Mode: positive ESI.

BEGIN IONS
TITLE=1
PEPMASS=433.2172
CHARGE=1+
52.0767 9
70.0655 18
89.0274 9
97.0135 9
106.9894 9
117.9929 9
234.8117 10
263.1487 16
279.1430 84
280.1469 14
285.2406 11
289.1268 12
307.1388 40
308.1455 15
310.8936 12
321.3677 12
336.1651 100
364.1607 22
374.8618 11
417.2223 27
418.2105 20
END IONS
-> Best ion formula, uncertain: C18H30N6NaO5+. This scan alone may not settle the call. tR 1.0 min.
Peak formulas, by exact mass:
- 364.1607: C14H23N5NaO5+
- 336.1651: C13H23N5NaO4+
- 308.1455: C12H21N4NaO4+•
- 307.1388: C12H20N4NaO4+
- 279.1430: C11H20N4NaO3+
- 263.1487: C11H20N4NaO2+
- 97.0135: CH5O5+
- 70.0655: C4H8N+

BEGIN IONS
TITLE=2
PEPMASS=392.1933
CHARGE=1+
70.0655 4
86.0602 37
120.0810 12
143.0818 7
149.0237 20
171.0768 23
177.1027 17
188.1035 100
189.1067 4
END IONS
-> Best ion formula, uncertain: C18H26N5O5+. tR 0.7 min.
Peak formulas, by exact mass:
- 188.1035: C7H14N3O3+
- 177.1027: C10H13N2O+
- 171.0768: C7H11N2O3+
- 149.0237: C8H5O3+
- 143.0818: C6H11N2O2+
- 120.0810: C8H10N+
- 86.0602: C4H8NO+

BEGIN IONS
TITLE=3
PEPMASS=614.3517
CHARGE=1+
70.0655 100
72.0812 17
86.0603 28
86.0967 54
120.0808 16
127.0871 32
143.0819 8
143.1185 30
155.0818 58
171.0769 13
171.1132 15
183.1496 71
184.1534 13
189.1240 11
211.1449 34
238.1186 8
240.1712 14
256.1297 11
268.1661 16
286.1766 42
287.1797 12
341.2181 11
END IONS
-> Low-mass fragments fit 171.1132 C8H15N2O2+, 171.0769 C7H11N2O3+, 155.0818 C7H11N2O2+, 143.1185 C7H15N2O+, 143.0819 C6H11N2O2+, 127.0871 C6H11N2O+, 120.0808 C8H10N+, 86.0967 C5H12N+, 86.0603 C4H8NO+, 72.0812 C4H10N+, 70.0655 C4H8N+. tR 2.6 min.

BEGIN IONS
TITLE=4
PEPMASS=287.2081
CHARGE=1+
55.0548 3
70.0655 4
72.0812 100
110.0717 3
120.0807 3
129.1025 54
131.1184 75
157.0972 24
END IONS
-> Best ion formula, uncertain: C13H27N4O3+. Likely class: Carboxylic acids and derivatives. tR 0.7 min.
Peak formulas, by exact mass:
- 157.0972: C7H13N2O2+
- 131.1184: C6H15N2O+
- 129.1025: C6H13N2O+
- 72.0812: C4H10N+

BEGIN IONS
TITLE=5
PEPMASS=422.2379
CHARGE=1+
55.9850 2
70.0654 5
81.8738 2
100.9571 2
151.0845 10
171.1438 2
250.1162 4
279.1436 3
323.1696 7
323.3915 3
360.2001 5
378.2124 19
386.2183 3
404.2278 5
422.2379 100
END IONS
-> Best ion formula, uncertain: C18H33N5NaO5+. tR 2.2 min.
Peak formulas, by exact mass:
- 422.2379: precursor
- 404.2278: C18H31N5NaO4+
- 378.2124: C16H29N5NaO4+
- 360.2001: C16H27N5NaO3+
- 323.1696: C13H24N4NaO4+
- 279.1436: C11H20N4NaO3+
- 151.0845: C6H12N2NaO+
- 70.0654: C4H8N+

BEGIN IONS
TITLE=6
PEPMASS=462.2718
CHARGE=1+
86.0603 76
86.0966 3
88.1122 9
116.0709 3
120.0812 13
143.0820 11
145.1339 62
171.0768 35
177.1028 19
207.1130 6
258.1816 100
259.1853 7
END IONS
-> Best ion formula, uncertain: C23H36N5O5+. tR 2.9 min.
Candidates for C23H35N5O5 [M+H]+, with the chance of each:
- CCC(=O)NCC(=O)NCC(=O)NC(Cc1ccccc1)C(=O)NCC(=O)NCC(C)(C)C: 0.17
- not listed: 0.83
Peak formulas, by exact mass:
- 258.1816: C12H24N3O3+
- 207.1130: C11H15N2O2+
- 177.1028: C10H13N2O+
- 171.0768: C7H11N2O3+
- 145.1339: C7H17N2O+
- 143.0820: C6H11N2O2+
- 120.0812: C8H10N+
- 88.1122: C5H14N+
- 86.0603: C4H8NO+

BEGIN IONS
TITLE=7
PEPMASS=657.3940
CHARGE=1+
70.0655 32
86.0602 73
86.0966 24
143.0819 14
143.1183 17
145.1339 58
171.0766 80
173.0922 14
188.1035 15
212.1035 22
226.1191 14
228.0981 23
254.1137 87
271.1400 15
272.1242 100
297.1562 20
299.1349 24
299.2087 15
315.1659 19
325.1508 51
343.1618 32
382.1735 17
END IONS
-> Low-mass fragments fit 173.0922 C7H13N2O3+, 171.0766 C7H11N2O3+, 145.1339 C7H17N2O+, 143.1183 C7H15N2O+, 143.0819 C6H11N2O2+, 86.0966 C5H12N+, 86.0602 C4H8NO+, 70.0655 C4H8N+. tR 2.8 min.

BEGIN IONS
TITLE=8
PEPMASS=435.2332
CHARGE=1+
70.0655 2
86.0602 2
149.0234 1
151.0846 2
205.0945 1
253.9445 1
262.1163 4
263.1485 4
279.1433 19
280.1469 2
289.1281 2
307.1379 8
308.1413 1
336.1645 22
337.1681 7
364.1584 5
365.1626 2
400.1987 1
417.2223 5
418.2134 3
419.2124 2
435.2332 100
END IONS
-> Best ion formula, uncertain: C18H32N6NaO5+. tR 1.0 min.
Peak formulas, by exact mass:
- 435.2332: precursor
- 417.2223: C18H30N6NaO4+
- 336.1645: C13H23N5NaO4+
- 307.1379: C12H20N4NaO4+
- 289.1281: C12H18N4NaO3+
- 279.1433: C11H20N4NaO3+
- 263.1485: C11H20N4NaO2+
- 262.1163: C11H17N3NaO3+
- 151.0846: C6H12N2NaO+
- 149.0234: C8H5O3+
- 86.0602: C4H8NO+
- 70.0655: C4H8N+

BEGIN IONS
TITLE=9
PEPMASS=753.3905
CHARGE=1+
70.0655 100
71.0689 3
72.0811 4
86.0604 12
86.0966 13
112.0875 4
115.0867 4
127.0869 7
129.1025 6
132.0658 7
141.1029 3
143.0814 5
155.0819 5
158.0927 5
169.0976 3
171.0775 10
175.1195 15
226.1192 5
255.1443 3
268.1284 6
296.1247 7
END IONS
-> Low-mass fragments fit 155.0819 C7H11N2O2+, 132.0658 C5H10NO3+, 129.1025 C6H13N2O+, 127.0869 C6H11N2O+, 86.0966 C5H12N+, 86.0604 C4H8NO+, 70.0655 C4H8N+. tR 2.1 min.

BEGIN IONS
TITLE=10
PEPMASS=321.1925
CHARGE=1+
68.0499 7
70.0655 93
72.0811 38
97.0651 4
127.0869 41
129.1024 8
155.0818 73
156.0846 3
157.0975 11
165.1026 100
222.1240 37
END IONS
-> Best ion formula, uncertain: C16H25N4O3+. tR 2.5 min.
Peak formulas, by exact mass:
- 222.1240: C11H16N3O2+
- 165.1026: C9H13N2O+
- 157.0975: C7H13N2O2+
- 155.0818: C7H11N2O2+
- 129.1024: C6H13N2O+
- 127.0869: C6H11N2O+
- 72.0811: C4H10N+
- 70.0655: C4H8N+
- 68.0499: C4H6N+

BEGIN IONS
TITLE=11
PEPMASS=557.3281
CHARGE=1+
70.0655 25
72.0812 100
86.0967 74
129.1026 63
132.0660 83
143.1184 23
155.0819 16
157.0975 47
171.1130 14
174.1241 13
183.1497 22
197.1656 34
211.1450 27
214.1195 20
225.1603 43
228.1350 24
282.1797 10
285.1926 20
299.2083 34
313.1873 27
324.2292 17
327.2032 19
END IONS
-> C25H45N6O8+; most likely C25H44N6O8 as [M+H]+. No structure assigned. tR 2.6 min.
Peak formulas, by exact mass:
- 324.2292: C17H30N3O3+
- 299.2083: C14H27N4O3+
- 285.1926: C13H25N4O3+
- 228.1350: C10H18N3O3+
- 225.1603: C12H21N2O2+
- 214.1195: C9H16N3O3+
- 211.1450: C11H19N2O2+
- 197.1656: C11H21N2O+
- 183.1497: C10H19N2O+
- 174.1241: C7H16N3O2+
- 171.1130: C8H15N2O2+
- 157.0975: C7H13N2O2+
- 155.0819: C7H11N2O2+
- 143.1184: C7H15N2O+
- 132.0660: C5H10NO3+
- 129.1026: C6H13N2O+
- 86.0967: C5H12N+
- 72.0812: C4H10N+
- 70.0655: C4H8N+

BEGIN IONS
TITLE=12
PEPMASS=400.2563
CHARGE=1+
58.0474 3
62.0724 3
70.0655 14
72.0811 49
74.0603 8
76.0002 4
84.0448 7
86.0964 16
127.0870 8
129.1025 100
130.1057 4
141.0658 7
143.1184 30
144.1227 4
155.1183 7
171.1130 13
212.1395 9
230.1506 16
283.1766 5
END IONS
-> Best ion formula, uncertain: C18H34N5O5+. tR 2.2 min.
Peak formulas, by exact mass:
- 283.1766: C13H23N4O3+
- 230.1506: C10H20N3O3+
- 212.1395: C10H18N3O2+
- 171.1130: C8H15N2O2+
- 155.1183: C8H15N2O+
- 143.1184: C7H15N2O+
- 141.0658: C6H9N2O2+
- 129.1025: C6H13N2O+
- 127.0870: C6H11N2O+
- 86.0964: C5H12N+
- 84.0448: C4H6NO+
- 74.0603: C3H8NO+
- 72.0811: C4H10N+
- 70.0655: C4H8N+

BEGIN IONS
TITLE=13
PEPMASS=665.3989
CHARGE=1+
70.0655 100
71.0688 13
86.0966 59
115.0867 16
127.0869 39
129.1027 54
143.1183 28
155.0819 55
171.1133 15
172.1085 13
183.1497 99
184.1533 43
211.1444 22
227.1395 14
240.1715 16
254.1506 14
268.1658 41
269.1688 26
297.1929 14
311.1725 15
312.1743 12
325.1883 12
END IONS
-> C31H53N8O8+; most likely C31H52N8O8 as [M+H]+. No structure assigned. tR 2.9 min.
Peak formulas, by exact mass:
- 312.1743: C23H22N+
- 297.1929: C14H25N4O3+
- 268.1658: C13H22N3O3+
- 254.1506: C12H20N3O3+
- 240.1715: C12H22N3O2+
- 227.1395: C11H19N2O3+
- 211.1444: C11H19N2O2+
- 183.1497: C10H19N2O+
- 172.1085: C7H14N3O2+
- 171.1133: C8H15N2O2+
- 155.0819: C7H11N2O2+
- 143.1183: C7H15N2O+
- 129.1027: C6H13N2O+
- 127.0869: C6H11N2O+
- 115.0867: C5H11N2O+
- 86.0966: C5H12N+
- 70.0655: C4H8N+

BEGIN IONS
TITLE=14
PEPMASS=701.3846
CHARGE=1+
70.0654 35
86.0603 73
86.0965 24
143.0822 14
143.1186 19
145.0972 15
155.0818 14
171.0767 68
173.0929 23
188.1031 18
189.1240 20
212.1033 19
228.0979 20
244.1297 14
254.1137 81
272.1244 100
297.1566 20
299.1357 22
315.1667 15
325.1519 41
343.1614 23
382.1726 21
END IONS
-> Low-mass fragments fit 173.0929 C7H13N2O3+, 171.0767 C7H11N2O3+, 155.0818 C7H11N2O2+, 145.0972 C6H13N2O2+, 143.1186 C7H15N2O+, 143.0822 C6H11N2O2+, 86.0965 C5H12N+, 86.0603 C4H8NO+, 70.0654 C4H8N+. tR 2.6 min.

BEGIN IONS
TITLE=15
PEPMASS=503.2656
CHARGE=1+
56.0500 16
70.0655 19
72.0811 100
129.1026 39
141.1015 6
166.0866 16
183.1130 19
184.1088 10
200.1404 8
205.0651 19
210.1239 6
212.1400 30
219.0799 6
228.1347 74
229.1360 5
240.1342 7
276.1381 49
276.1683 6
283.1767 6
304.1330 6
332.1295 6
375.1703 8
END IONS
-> Low-mass fragments fit 129.1026 C6H13N2O+, 72.0811 C4H10N+, 70.0655 C4H8N+, 56.0500 C3H6N+. Formula candidates: C29H35N4O4+ (94% of fragment height). tR 1.8 min.

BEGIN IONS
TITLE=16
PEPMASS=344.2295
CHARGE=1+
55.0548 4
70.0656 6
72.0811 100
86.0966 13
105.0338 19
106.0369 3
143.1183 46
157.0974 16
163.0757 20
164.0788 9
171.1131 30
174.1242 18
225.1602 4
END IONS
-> Formula candidates: C15H30N5O4+ (92% of fragment height). The first would be C15H29N5O4 as [M+H]+. If C15H30N5O4+: fragment formulas: 225.1602 C12H21N2O2+, 174.1242 C7H16N3O2+, 171.1131 C8H15N2O2+, 163.0757 C10H11O2+, 157.0974 C7H13N2O2+, 143.1183 C7H15N2O+, 105.0338 C7H5O+, 86.0966 C5H12N+, 72.0811 C4H10N+, 70.0656 C4H8N+. tR 1.3 min.

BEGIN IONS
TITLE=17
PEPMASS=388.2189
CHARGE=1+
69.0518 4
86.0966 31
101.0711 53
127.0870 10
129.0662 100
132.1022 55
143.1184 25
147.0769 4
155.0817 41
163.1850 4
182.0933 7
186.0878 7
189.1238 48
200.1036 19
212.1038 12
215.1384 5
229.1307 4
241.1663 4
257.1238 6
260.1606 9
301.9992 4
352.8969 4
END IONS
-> Low-mass fragments fit 155.0817 C7H11N2O2+, 143.1184 C7H15N2O+, 132.1022 C6H14NO2+, 129.0662 C5H9N2O2+, 127.0870 C6H11N2O+, 101.0711 C4H9N2O+, 86.0966 C5H12N+. Formula candidates: C16H30N5O6+ (90% of fragment height). tR 1.5 min.

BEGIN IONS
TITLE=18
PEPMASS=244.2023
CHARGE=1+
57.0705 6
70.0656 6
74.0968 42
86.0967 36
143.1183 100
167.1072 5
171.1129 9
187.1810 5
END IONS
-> C12H26N3O2+; most likely C12H25N3O2 as [M+H]+. No structure assigned. Likely class: Carboxylic acids and derivatives. tR 2.6 min.
Candidates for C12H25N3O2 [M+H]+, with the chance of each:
- CC(C)CNC(=O)C(CC(C)C)NC(=O)CN (in silico): 0.10
- CCC(C)C(NC(=O)CN)C(=O)NCC(C)C (in silico): 0.10
- not listed: 0.80
Peak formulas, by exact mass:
- 187.1810: C10H23N2O+
- 171.1129: C8H15N2O2+
- 143.1183: C7H15N2O+
- 86.0967: C5H12N+
- 74.0968: C4H12N+
- 70.0656: C4H8N+
- 57.0705: C4H9+

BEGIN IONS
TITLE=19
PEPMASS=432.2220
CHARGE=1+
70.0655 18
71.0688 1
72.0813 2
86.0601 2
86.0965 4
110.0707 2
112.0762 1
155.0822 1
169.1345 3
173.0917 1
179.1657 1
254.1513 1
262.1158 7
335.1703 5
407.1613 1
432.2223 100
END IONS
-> Best ion formula, uncertain: C19H31N5NaO5+. This ion alone may not settle the call. tR 2.3 min.
Peak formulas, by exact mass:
- 432.2223: precursor
- 335.1703: C14H24N4NaO4+
- 262.1158: C8H16N5O5+
- 173.0917: C7H13N2O3+
- 169.1345: C9H17N2O+
- 155.0822: C7H11N2O2+
- 112.0762: C6H10NO+
- 86.0965: C5H12N+
- 86.0601: C4H8NO+
- 72.0813: C4H10N+
- 70.0655: C4H8N+

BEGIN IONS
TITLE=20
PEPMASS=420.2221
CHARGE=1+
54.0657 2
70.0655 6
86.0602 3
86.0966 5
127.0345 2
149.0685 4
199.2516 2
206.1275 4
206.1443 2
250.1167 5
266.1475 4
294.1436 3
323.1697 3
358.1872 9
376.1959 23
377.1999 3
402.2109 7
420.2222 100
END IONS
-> Best ion formula, uncertain: C18H31N5NaO5+. tR 2.2 min.
Peak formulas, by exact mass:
- 420.2222: precursor
- 402.2109: C18H29N5NaO4+
- 376.1959: C16H27N5NaO4+
- 323.1697: C13H24N4NaO4+
- 294.1436: C12H21N3NaO4+
- 250.1167: C10H17N3NaO3+
- 206.1275: C9H17N3NaO+
- 149.0685: C6H10N2NaO+
- 86.0966: C5H12N+
- 86.0602: C4H8NO+
- 70.0655: C4H8N+

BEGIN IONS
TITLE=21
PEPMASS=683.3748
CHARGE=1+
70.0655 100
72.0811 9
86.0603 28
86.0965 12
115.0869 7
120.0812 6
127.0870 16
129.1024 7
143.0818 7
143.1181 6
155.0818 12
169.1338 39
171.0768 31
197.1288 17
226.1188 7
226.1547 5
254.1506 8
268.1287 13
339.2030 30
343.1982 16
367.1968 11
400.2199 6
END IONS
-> Low-mass fragments fit 171.0768 C7H11N2O3+, 169.1338 C9H17N2O+, 155.0818 C7H11N2O2+, 143.1181 C7H15N2O+, 143.0818 C6H11N2O2+, 129.1024 C6H13N2O+, 127.0870 C6H11N2O+, 120.0812 C8H10N+, 115.0869 C5H11N2O+, 86.0965 C5H12N+, 86.0603 C4H8NO+, 72.0811 C4H10N+, 70.0655 C4H8N+. tR 2.4 min.

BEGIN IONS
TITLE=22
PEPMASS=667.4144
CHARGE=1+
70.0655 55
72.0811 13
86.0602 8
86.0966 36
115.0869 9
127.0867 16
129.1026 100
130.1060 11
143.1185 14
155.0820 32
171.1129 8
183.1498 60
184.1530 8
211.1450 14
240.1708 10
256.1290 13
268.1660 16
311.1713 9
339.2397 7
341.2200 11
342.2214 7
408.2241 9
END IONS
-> C31H55N8O8+; most likely C31H54N8O8 as [M+H]+. No structure assigned. Likely class: Carboxylic acids and derivatives. tR 2.9 min.
Peak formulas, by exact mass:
- 342.2214: C25H28N+
- 268.1660: C13H22N3O3+
- 256.1290: C11H18N3O4+
- 240.1708: C12H22N3O2+
- 211.1450: C11H19N2O2+
- 183.1498: C10H19N2O+
- 171.1129: C8H15N2O2+
- 155.0820: C7H11N2O2+
- 143.1185: C7H15N2O+
- 129.1026: C6H13N2O+
- 127.0867: C6H11N2O+
- 115.0869: C5H11N2O+
- 86.0966: C5H12N+
- 86.0602: C4H8NO+
- 72.0811: C4H10N+
- 70.0655: C4H8N+

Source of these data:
Species: Homo sapiens
MS platform: Q Exactive
Study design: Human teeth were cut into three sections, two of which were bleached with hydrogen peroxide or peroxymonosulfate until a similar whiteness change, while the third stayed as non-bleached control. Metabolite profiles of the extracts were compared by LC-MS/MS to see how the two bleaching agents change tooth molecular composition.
Treatment: no bleaching (control)
Method: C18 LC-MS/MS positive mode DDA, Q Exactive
Material: tooth crown (enamel and dentin)
Study: phase 3 300 human teeth samples
Accession: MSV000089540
